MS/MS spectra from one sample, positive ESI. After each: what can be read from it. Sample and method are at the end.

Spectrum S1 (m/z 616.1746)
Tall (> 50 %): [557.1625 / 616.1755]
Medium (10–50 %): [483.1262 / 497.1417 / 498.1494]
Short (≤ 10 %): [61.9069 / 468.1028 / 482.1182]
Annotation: Ranked ion formulas (unconfirmed): C40H26NO6+ 0.08. It comes off at 3.1 min.

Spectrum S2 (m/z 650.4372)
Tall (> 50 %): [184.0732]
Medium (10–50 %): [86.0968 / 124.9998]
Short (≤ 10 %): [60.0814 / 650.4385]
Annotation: Probably PC 25:1;O, C33H65NO9P, as [M]+. It comes off at 3.1 min.
Peak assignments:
650.4385: precursor
184.0732: C5H15NO4P+
124.9998: C2H6O4P+
86.0968: C5H12N+
60.0814: C3H10N+

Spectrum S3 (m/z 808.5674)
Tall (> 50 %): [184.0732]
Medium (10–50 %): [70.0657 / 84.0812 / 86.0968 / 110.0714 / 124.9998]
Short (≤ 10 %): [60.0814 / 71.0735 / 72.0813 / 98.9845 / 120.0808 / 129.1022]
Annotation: Tentatively CCCCCCCCCCCCCCCC(=O)OCC(COP(=O)([O-])OCC[N+](C)(C)C)OC(=O)CCCCCCCC1OOC(CCCCCCCC)O1 or a related isomer (C42H82NO11P, [M+H]+). It comes off at 3.1 min.
Ranked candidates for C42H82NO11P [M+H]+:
0.33 CCCCCCCCCCCCCCCC(=O)OCC(COP(=O)([O-])OCC[N+](C)(C)C)OC(=O)CCCCCCCC1OOC(CCCCCCCC)O1
0.67 not listed
Peak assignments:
184.0732: C5H15NO4P+
124.9998: C2H6O4P+
120.0808: C8H10N+
86.0968: C5H12N+
84.0812: C5H10N+
72.0813: C4H10N+
70.0657: C4H8N+
60.0814: C3H10N+

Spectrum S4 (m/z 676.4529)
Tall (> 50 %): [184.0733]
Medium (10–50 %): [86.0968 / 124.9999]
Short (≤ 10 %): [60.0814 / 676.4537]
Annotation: Tentative composition C35H67NO9P+. It comes off at 3.1 min.
Peak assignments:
676.4537: precursor
184.0733: C5H15NO4P+
124.9999: C2H6O4P+
86.0968: C5H12N+
60.0814: C3H10N+

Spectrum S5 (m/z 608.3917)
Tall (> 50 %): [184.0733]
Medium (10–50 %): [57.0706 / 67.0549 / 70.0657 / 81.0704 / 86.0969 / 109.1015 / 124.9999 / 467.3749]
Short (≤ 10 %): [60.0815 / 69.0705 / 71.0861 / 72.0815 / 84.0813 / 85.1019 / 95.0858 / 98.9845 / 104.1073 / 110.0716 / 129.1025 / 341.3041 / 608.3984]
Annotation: Tentative composition C30H59NO9P+. It comes off at 3.1 min.
Peak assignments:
608.3984: precursor
467.3749: C28H51O5+
184.0733: C5H15NO4P+
124.9999: C2H6O4P+
109.1015: C8H13+
104.1073: C5H14NO+
98.9845: H4O4P+
95.0858: C7H11+
86.0969: C5H12N+
85.1019: C6H13+
84.0813: C5H10N+
81.0704: C6H9+
72.0815: C4H10N+
71.0861: C5H11+
70.0657: C4H8N+
69.0705: C5H9+
67.0549: C5H7+
60.0815: C3H10N+
57.0706: C4H9+

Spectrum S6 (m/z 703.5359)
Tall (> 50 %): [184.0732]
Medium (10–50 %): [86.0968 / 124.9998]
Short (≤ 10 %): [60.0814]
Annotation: Tentatively the lipid SM 33:2;O3 (C38H75N2O7P, [M+H]+). It comes off at 3.1 min.
Peak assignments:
184.0732: C5H15NO4P+
124.9998: C2H6O4P+
86.0968: C5H12N+
60.0814: C3H10N+

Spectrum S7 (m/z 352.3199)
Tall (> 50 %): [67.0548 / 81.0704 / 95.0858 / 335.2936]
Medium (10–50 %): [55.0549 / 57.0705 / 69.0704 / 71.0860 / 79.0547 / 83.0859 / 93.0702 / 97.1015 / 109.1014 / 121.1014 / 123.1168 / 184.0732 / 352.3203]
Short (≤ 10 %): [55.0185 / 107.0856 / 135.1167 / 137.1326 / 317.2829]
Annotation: The ion is C22H42NO2+. Likely class: Fatty Acyls. It comes off at 3.1 min.
Peak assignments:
352.3203: precursor
137.1326: C10H17+
135.1167: C10H15+
123.1168: C9H15+
121.1014: C9H13+
109.1014: C8H13+
107.0856: C8H11+
97.1015: C7H13+
95.0858: C7H11+
93.0702: C7H9+
83.0859: C6H11+
81.0704: C6H9+
79.0547: C6H7+
71.0860: C5H11+
69.0704: C5H9+
67.0548: C5H7+
57.0705: C4H9+
55.0549: C4H7+
55.0185: C3H3O+

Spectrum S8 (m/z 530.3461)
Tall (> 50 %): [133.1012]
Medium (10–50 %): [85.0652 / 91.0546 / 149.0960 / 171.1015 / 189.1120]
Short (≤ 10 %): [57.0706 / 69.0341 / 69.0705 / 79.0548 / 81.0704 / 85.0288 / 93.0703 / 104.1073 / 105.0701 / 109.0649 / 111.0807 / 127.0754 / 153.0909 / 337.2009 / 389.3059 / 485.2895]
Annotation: Ion C31H48NO6+, likely [M+NH4]+ of C31H44O6; structure open. Likely class: Benzene and substituted derivatives. It comes off at 3.1 min.
Peak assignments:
485.2895: C29H41O6+ loss of C2H7N
389.3059: C25H41O3+
337.2009: C19H29O5+
189.1120: C9H17O4+
171.1015: C9H15O3+
153.0909: C9H13O2+
149.0960: C10H13O+
133.1012: C10H13+
127.0754: C7H11O2+
111.0807: C7H11O+
105.0701: C8H9+
91.0546: C7H7+
85.0652: C5H9O+
85.0288: C4H5O2+
81.0704: C6H9+
79.0548: C6H7+
69.0705: C5H9+
69.0341: C4H5O+
57.0706: C4H9+

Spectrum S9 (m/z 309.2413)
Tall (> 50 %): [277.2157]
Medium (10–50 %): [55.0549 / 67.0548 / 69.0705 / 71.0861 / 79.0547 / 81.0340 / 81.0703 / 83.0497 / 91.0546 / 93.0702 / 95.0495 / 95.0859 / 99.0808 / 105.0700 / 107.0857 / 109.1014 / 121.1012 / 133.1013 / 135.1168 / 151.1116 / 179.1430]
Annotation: Tentatively the lipid FA 18:3;O methyl ester (C19H32O3, [M+H]+). It comes off at 3.2 min.
Peak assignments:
277.2157: C18H29O2+ loss of CH4O
179.1430: C12H19O+
151.1116: C10H15O+
135.1168: C10H15+
133.1013: C10H13+
121.1012: C9H13+
109.1014: C8H13+
107.0857: C8H11+
105.0700: C8H9+
99.0808: C6H11O+
95.0859: C7H11+
95.0495: C6H7O+
93.0702: C7H9+
91.0546: C7H7+
83.0497: C5H7O+
81.0703: C6H9+
81.0340: C5H5O+
79.0547: C6H7+
71.0861: C5H11+
69.0705: C5H9+
67.0548: C5H7+
55.0549: C4H7+

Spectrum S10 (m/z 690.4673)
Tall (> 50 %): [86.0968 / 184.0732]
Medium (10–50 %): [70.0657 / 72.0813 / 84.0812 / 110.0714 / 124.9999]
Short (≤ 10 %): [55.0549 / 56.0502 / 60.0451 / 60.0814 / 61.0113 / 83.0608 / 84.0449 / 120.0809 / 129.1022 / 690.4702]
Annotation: Tentative composition C36H69NO9P+. Another ion of the same compound would help confirm this. It comes off at 3.2 min.
Peak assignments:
690.4702: precursor
184.0732: C5H15NO4P+
124.9999: C2H6O4P+
120.0809: C8H10N+
86.0968: C5H12N+
84.0812: C5H10N+
72.0813: C4H10N+
70.0657: C4H8N+
60.0814: C3H10N+
56.0502: C3H6N+

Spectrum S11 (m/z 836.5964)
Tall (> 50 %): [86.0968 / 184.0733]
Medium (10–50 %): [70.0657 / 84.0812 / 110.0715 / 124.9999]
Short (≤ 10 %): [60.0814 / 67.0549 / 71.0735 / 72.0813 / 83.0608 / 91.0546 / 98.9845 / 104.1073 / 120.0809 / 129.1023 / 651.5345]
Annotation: By mass alone: 120.0809 C8H10N+, 110.0715 C5H8N3+, 86.0968 C5H12N+, 84.0812 C5H10N+, 72.0813 C4H10N+, 70.0657 C4H8N+, 60.0814 C3H10N+. Often a marker: 110.0715 (histidine immonium); isomers are possible. It comes off at 3.2 min.

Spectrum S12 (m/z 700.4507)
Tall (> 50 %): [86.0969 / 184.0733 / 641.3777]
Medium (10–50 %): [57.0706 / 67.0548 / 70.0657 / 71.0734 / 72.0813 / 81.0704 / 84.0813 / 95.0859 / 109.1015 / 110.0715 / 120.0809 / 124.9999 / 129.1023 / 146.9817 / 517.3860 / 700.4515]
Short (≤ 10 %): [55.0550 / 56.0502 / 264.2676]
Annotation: Tentatively the lipid PC 27:1;O (C35H68NO9P, [M+Na]+). This scan alone may not settle the call. It comes off at 3.2 min.
Peak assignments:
700.4515: precursor
641.3777: C32H59NaO9P+ loss of C3H9N
517.3860: C30H54NaO5+
264.2676: C16H35NNa+
146.9817: C2H5NaO4P+
120.0809: C8H10N+
109.1015: C8H13+
95.0859: C7H11+
86.0969: C5H12N+
84.0813: C5H10N+
81.0704: C6H9+
72.0813: C4H10N+
70.0657: C4H8N+
67.0548: C5H7+
57.0706: C4H9+
56.0502: C3H6N+
55.0550: C4H7+

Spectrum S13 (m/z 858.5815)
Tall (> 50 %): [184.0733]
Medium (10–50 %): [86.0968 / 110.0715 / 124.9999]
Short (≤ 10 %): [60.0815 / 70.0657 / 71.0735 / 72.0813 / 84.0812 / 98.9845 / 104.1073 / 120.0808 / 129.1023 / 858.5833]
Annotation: Tentative composition C46H85NO11P+. Likely class: Glycerophospholipids. It comes off at 3.2 min.
Peak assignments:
858.5833: precursor
184.0733: C5H15NO4P+
124.9999: C2H6O4P+
120.0808: C8H10N+
104.1073: C5H14NO+
98.9845: H4O4P+
86.0968: C5H12N+
84.0812: C5H10N+
72.0813: C4H10N+
70.0657: C4H8N+
60.0815: C3H10N+

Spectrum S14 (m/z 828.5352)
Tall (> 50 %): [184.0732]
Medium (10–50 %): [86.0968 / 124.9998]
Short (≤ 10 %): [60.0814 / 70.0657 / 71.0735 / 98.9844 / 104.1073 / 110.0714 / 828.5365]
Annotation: Tentative composition C44H79NO11P+. It comes off at 3.2 min.
Peak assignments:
828.5365: precursor
184.0732: C5H15NO4P+
124.9998: C2H6O4P+
86.0968: C5H12N+
60.0814: C3H10N+

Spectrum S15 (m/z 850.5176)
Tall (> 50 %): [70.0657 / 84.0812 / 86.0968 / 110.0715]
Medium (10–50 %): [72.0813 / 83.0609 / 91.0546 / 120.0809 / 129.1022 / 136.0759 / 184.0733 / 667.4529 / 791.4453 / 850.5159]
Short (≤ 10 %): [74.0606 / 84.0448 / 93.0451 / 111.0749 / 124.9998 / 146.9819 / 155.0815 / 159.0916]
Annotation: Tentative composition C44H78NNaO11P+. Another ion of the same compound would help confirm this. It comes off at 3.2 min.
Peak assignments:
850.5159: precursor
791.4453: C41H69NaO11P+ loss of C3H9N
146.9819: C2H5NaO4P+
136.0759: C8H10NO+
120.0809: C8H10N+
91.0546: C7H7+
86.0968: C5H12N+
84.0812: C5H10N+
84.0448: C4H6NO+
74.0606: C3H8NO+
72.0813: C4H10N+
70.0657: C4H8N+

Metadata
Species: Golden Syrian hamster
Acquired on: Q Exactive Plus
Method: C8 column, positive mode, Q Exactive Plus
Material: spleen
Health: infected with Leishmania donovani
Treatment: antibiotics
Title: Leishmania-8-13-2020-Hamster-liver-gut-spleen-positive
